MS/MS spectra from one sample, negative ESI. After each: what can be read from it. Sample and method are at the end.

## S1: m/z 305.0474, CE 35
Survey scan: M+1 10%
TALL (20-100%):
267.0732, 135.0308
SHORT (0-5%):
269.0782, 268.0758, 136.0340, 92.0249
[M+Cl]- of C10H12N4O5; a weak lead is Inosine, O=c1nc[nH]c2c1ncn2C1OC(CO)C(O)C1O or something close to it. What was isolated is the M+2 isotope of that ion. Elutes at 3.0 min.

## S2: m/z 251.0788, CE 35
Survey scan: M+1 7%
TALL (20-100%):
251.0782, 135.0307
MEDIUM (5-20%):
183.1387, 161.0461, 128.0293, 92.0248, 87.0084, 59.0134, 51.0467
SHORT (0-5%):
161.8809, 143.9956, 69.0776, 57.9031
Likely Deoxyinosine, O=c1[nH]cnc2c1ncn2C1CC(O)C(CO)O1 (C10H12N4O4, [M-H]-). Likely class: Purine nucleosides. Elutes at 3.0 min.
Peak assignments: 251.0782 C10H11N4O4- (precursor); 161.0461 C7H5N4O-; 135.0307 C5H3N4O- (*n1cnc2c(=O)[nH]cnc21); 92.0248 C4H2N3-; 87.0084 C3H3O3-; 59.0134 C2H3O2-
Ranked candidates for C10H12N4O4 [M-H]-: Deoxyinosine, O=c1[nH]cnc2c1ncn2C1CC(O)C(CO)O1 (74%); none of these (26%)

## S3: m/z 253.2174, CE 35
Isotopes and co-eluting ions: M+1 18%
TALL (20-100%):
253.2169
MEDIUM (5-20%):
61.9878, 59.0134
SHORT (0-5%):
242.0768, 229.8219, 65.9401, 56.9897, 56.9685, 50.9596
Tentative composition C16H29O2-. Elutes at 3.0 min.

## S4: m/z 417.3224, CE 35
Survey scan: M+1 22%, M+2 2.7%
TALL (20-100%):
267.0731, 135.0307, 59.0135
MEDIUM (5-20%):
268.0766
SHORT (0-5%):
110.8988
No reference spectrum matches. No confident formula. Elutes at 3.0 min.

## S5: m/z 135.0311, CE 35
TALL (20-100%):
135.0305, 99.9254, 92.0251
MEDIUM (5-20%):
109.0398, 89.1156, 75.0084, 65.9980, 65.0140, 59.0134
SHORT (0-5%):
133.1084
Tentative composition C5H3N4O-. This scan alone may not settle the call. The spectrum may be mixed. Elutes at 3.0 min.

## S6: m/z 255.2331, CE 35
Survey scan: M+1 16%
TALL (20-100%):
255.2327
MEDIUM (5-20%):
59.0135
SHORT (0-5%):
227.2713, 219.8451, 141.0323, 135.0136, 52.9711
Tentative composition C16H31O2-. Elutes at 3.0 min.
Peak assignments: 255.2327 C16H31O2- (precursor); 59.0135 C2H3O2-
Ranked candidates for C16H32O2 [M-H]-: tetradecan-2-yl acetate, CCCCCCCCCCCCC(C)OC(C)=O (10%); Tetradecyl acetate, CCCCCCCCCCCCCCOC(C)=O (6%); tetradecan-6-yl acetate, CCCCCCCCC(CCCCC)OC(C)=O (5%); tetradecan-7-yl acetate, CCCCCCCC(CCCCCC)OC(C)=O (5%); none of these (74%)

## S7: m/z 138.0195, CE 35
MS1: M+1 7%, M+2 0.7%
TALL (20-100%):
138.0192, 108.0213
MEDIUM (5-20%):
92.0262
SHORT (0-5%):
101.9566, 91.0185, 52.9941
C6H4NO3-; most likely C6H5NO3 as [M-H]-. No structure assigned. Elutes at 3.0 min.

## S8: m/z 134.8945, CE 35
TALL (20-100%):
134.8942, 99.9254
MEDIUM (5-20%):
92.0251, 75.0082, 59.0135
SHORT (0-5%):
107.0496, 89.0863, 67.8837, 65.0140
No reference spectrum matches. No confident formula. Elutes at 3.0 min.

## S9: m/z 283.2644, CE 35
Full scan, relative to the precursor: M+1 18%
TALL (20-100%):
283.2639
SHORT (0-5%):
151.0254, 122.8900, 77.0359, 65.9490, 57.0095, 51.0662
Tentative composition C18H35O2-. Elutes at 3.0 min.

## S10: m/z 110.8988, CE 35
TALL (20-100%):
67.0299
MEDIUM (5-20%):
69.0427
Reads as inorganic or metal-containing ion. This scan alone may not settle the call. The spectrum may be mixed. Elutes at 3.1 min.

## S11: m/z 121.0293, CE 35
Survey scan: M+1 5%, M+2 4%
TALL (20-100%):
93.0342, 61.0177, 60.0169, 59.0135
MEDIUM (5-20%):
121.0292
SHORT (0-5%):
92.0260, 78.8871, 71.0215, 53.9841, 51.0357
C7H5O2-; most likely C7H6O2 as [M-H]-. No structure assigned. Elutes at 3.1 min.

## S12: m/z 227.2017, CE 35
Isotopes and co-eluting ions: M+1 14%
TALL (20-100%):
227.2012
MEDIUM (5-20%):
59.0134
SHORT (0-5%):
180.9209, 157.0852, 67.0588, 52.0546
C14H27O2-; most likely C14H28O2 as [M-H]-. No structure assigned. Elutes at 3.1 min.

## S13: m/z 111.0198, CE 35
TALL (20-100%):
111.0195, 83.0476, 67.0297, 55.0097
C4H3N2O2-; most likely C4H4N2O2 as [M-H]-. No structure assigned. This scan alone may not settle the call. The spectrum may be mixed. Elutes at 3.1 min.
Peak assignments: 111.0195 C4H3N2O2- (precursor); 67.0297 C3H3N2-
Ranked candidates for C4H4N2O2 [M-H]-: Uracil, O=c1cc[nH]c(=O)[nH]1 (23%); 3H-imidazole-4-carboxylic acid, O=C(O)c1c[nH]cn1 (8%); 1H-pyrazole-5-carboxylic acid, O=C(O)c1cc[nH]n1 (6%); none of these (63%)

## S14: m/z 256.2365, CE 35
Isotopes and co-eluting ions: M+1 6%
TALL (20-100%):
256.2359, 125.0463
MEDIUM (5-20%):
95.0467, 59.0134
Ion formula C16H31O2-; adduct and structure open. What was isolated is the M+1 isotope of that ion. Elutes at 3.1 min.

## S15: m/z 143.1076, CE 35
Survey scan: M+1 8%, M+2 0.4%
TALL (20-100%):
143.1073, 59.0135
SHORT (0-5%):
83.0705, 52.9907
C8H15O2-; most likely C8H16O2 as [M-H]-. No structure assigned. Elutes at 3.1 min.
Peak assignments: 143.1073 C8H15O2- (precursor); 59.0135 C2H3O2-
Ranked candidates for C8H16O2 [M-H]-: Hexyl acetate, CCCCCCOC(C)=O (25%); none of these (75%)

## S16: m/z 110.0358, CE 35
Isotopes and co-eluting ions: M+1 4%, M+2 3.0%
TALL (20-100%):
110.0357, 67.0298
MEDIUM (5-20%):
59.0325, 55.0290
C4H4N3O-; most likely C4H5N3O as [M-H]-. No structure assigned. This scan alone may not settle the call. Elutes at 3.1 min.
Peak assignments: 110.0357 C4H4N3O- (precursor); 67.0298 C3H3N2-
Ranked candidates for C4H5N3O [M-H]-: Cytosine, N=c1ccnc(O)[nH]1 (13%); Isocytosine, Nc1nc(=O)cc[nH]1 (6%); none of these (81%)

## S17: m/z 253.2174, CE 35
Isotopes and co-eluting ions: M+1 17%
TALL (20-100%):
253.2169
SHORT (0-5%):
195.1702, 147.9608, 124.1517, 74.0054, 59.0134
C16H29O2-; most likely C16H30O2 as [M-H]-. No structure assigned. Elutes at 3.1 min.

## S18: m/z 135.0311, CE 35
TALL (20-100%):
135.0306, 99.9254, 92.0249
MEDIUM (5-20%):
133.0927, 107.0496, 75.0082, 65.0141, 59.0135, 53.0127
Ion formula C5H3N4O-; adduct and structure open. This scan alone may not settle the call. The spectrum may be mixed. Elutes at 3.1 min.

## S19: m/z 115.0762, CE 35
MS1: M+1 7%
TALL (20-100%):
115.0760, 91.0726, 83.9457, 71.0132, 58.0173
Ion formula C6H11O2-; adduct and structure open. This scan alone may not settle the call. Elutes at 3.1 min.

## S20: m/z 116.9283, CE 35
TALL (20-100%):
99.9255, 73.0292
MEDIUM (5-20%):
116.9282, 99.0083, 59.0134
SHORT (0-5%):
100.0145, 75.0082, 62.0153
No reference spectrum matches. No confident formula. The spectrum may be mixed. Elutes at 3.1 min.

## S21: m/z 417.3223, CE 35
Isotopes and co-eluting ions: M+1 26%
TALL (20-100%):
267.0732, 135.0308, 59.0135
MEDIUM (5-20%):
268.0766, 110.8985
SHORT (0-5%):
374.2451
Tentative composition C23H45O6-. The call may need more than this one scan. Elutes at 3.1 min.
Peak assignments: 59.0135 C2H3O2-

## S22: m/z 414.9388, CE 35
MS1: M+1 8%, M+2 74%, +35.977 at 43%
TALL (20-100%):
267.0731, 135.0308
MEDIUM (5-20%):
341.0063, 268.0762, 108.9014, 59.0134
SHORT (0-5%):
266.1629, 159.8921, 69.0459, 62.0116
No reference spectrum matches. No confident formula. Elutes at 3.1 min.

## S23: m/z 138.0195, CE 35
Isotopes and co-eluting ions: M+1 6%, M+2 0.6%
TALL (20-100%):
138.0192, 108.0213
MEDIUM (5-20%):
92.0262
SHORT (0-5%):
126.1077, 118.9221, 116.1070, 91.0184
C6H4NO3-; most likely C6H5NO3 as [M-H]-. No structure assigned. Elutes at 3.1 min.

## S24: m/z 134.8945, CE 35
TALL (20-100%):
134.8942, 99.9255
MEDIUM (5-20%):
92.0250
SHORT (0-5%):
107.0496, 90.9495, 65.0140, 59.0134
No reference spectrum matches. No confident formula. Elutes at 3.1 min.

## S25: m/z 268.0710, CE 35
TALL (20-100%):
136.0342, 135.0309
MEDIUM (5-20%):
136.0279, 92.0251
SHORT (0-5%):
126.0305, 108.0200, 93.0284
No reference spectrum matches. No confident formula. The spectrum may be mixed. Elutes at 3.1 min.

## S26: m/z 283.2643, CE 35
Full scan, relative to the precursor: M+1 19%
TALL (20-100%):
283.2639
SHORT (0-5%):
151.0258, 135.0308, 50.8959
Tentative composition C18H35O2-. Elutes at 3.1 min.

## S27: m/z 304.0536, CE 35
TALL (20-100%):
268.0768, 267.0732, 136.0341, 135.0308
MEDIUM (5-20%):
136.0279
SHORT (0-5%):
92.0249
[M+Cl]- of C10H12N4O5; a weak lead is Inosine, O=c1nc[nH]c2c1ncn2C1OC(CO)C(O)C1O or something close to it. What was isolated is the M+1 isotope of that ion. Elutes at 3.1 min.

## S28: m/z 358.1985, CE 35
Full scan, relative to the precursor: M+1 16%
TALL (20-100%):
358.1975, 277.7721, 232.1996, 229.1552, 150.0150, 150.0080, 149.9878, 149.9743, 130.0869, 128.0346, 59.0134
C16H28N3O6-; most likely C16H29N3O6 as [M-H]-. No structure assigned. This scan alone may not settle the call. Elutes at 3.2 min.
Peak assignments: 358.1975 C16H28N3O6- (precursor); 229.1552 C11H21N2O3-; 130.0869 C6H12NO2-; 128.0346 C5H6NO3-; 59.0134 C2H3O2-
Ranked candidates for C16H29N3O6 [M-H]-: Glu-Val-Ile, CCC(C)C(NC(=O)C(NC(=O)C(N)CCC(=O)O)C(C)C)C(=O)O (9%); Glu-Val-Leu, CC(C)CC(NC(=O)C(NC(=O)C(N)CCC(=O)O)C(C)C)C(=O)O (9%); none of these (82%)

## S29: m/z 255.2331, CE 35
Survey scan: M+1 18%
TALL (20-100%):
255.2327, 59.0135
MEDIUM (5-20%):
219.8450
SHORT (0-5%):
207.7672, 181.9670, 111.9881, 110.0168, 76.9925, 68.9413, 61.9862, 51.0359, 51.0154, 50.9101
C16H31O2-; most likely C16H32O2 as [M-H]-. No structure assigned. Elutes at 3.2 min.
Peak assignments: 255.2327 C16H31O2- (precursor); 59.0135 C2H3O2-
Ranked candidates for C16H32O2 [M-H]-: Tetradecyl acetate, CCCCCCCCCCCCCCOC(C)=O (9%); tetradecan-2-yl acetate, CCCCCCCCCCCCC(C)OC(C)=O (5%); none of these (86%)

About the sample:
Organism or sample type: Vibrio cholerae
Acquired on: Thermo Fusion Orbitrap
Study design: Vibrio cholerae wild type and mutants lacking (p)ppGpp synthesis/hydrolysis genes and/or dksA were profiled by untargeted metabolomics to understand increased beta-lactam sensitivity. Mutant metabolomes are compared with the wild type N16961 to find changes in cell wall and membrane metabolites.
Strain: N16961 background
Method: hilic neg
Material: bacterial cells
Title: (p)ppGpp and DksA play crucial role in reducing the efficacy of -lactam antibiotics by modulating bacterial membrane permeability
